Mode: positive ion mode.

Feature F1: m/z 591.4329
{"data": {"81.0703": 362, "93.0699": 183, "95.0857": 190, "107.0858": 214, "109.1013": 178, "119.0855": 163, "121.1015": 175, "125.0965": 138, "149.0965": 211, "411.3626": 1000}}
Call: Formula candidates: C29H59N4O8+, score 0.12. Small ions: 119.0855 C9H11+, 109.1013 C8H13+, 107.0858 C8H11+, 95.0857 C7H11+, 93.0699 C7H9+, 81.0703 C6H9+. Observed at 432 s.

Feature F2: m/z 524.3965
{"data": {"81.0702": [420, "C6H9+"], "93.0701": [183, "C7H9+"], "95.0857": [399, "C7H11+"], "107.0858": [179, "C8H11+"], "109.1014": [374, "C8H13+"], "123.1170": [159, "C9H15+"], "133.1013": 198, "169.1227": [462, "C10H17O2+"], "279.2323": [1000, "C18H31O2+"], "297.2423": [160, "C18H33O3+"]}}
Call: Best ion formula, uncertain: C30H54NO6+. Another ion of the same compound would help confirm this. Observed at 432 s.

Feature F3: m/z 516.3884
{"data": {"81.0702": [554, "C6H9+"], "95.0493": [1000, "C6H7O+"], "95.0857": [657, "C7H11+"], "99.0442": [523, "C5H7O2+"], "109.0651": [547, "C7H9O+"], "109.1015": [476, "C8H13+"], "111.0806": [412, "C7H11O+"], "207.1019": [825, "C12H15O3+"], "363.1731": 535, "516.3821": 489}}
Call: Ion C28H54NO7+, likely [M+NH4]+ of C28H50O7; structure open. Observed at 431 s.
Possible structures for C28H50O7 [M+NH4]+ (probability): 0.16 CCCCCCCCCCCCCCCC(=O)OCC1OC2(O)C(C)(C)C2(O)C2(O)C(C)(C)C12O | 0.84 none of these

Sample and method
Acquired on: Q Exactive
Run type: blank
Project: Homechem LCMS data
MassIVE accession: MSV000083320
